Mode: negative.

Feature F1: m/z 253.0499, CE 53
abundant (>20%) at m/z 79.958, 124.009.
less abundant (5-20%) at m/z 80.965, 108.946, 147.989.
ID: Likely calcium adduct ion: CaC9H13N2O4-. (p = 0.68). Eluted at 13.1 min.

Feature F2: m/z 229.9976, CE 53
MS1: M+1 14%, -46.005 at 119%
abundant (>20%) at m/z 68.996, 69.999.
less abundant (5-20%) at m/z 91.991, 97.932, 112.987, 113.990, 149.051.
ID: Ion formula probably C4H3F6O4-. What was isolated is the M+1 isotope of that ion. (p = 0.79). Eluted at 13.2 min.

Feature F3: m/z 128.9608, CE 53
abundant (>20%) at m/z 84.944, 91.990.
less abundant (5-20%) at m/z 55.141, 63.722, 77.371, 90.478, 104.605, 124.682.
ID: Reads as inorganic or metal-containing ion. This scan alone may not settle the call. (p = 0.78) The spectrum may be mixed. Eluted at 13.2 min.

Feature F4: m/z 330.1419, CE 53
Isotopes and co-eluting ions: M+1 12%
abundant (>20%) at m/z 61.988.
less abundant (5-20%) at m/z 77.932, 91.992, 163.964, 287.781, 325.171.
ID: Unassigned. Eluted at 13.3 min.

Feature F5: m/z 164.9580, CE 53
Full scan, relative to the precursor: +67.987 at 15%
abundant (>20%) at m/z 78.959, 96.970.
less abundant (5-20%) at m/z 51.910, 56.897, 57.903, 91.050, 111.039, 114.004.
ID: Reads as inorganic or metal-containing ion. (p = 0.65). Eluted at 13.3 min.

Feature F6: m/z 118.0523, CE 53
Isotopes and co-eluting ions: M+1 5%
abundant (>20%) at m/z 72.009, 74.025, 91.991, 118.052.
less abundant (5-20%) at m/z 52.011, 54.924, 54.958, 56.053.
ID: Losses from the precursor: C2H6O to 72.009. By mass alone: 74.025 C2H4NO2-, 72.009 C2H2NO2-. Commonly read as 74.025 (glycinate), though other structures fit. Eluted at 13.5 min.

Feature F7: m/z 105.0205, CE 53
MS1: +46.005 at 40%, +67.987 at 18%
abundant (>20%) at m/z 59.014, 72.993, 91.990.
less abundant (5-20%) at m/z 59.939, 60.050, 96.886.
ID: By mass alone: 72.993 C2HO3-, 59.014 C2H3O2-. Eluted at 13.6 min.

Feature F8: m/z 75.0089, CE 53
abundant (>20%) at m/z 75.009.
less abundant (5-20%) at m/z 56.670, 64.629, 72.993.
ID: Ion formula C2H3O3-; adduct and structure open. This scan alone may not settle the call. Eluted at 13.6 min.

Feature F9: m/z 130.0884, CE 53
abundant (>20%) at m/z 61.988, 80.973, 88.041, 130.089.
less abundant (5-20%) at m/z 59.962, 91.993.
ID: By mass alone: 88.041 C3H6NO2-. The spectrum may be mixed. Eluted at 13.7 min.

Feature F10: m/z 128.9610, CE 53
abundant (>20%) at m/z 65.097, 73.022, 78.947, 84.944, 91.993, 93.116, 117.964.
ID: Reads as inorganic or metal-containing ion. (p = 0.80) The spectrum may be mixed. Eluted at 13.8 min.

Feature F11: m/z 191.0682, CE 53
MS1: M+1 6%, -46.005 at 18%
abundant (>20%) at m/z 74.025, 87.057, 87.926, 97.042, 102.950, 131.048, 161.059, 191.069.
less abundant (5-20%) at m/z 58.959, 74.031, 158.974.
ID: Losses from the precursor: CH2O to 161.059, C2H4O2 to 131.048. By mass alone: 74.025 C2H4NO2-. Commonly read as 74.025 (glycinate), though other structures fit. Eluted at 13.9 min.

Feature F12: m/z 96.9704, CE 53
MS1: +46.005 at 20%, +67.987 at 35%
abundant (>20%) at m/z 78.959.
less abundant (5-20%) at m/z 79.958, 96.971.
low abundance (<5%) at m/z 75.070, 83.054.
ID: Reads as inorganic or metal-containing ion. (p = 0.65). Eluted at 14.1 min.

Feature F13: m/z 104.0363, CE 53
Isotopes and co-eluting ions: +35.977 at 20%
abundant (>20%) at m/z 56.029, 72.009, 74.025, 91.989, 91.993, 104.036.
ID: Losses from the precursor: CH2O to 74.025, CH4O to 72.009. By mass alone: 74.025 C2H4NO2-, 72.009 C2H2NO2-. Commonly read as 74.025 (glycinate), though other structures fit. Eluted at 14.4 min.

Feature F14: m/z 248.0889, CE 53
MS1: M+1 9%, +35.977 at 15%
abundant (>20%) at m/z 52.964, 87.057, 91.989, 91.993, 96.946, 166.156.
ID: Ion formula probably C8H14N3O6-. This scan alone may not settle the call. Much of the strong signal is not assigned to this ion. Eluted at 14.4 min.

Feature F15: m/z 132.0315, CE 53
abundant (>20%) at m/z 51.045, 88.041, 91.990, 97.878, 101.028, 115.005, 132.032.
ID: Losses from the precursor: NH3 to 115.005, CO2 to 88.041. Eluted at 14.6 min.

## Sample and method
Organism: Mus musculus
Acquired on: Thermo Q Exactive Orbitrap
Preparation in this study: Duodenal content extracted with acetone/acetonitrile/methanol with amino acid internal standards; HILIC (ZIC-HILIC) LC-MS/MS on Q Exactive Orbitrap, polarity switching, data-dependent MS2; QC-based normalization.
Treatment: intracerebroventricular leptin
Time: 4 h after injection
Dose: 3 µg per mouse
Material: duodenum intestinal content
Sample metadata: sample source: Intestinal content
Project: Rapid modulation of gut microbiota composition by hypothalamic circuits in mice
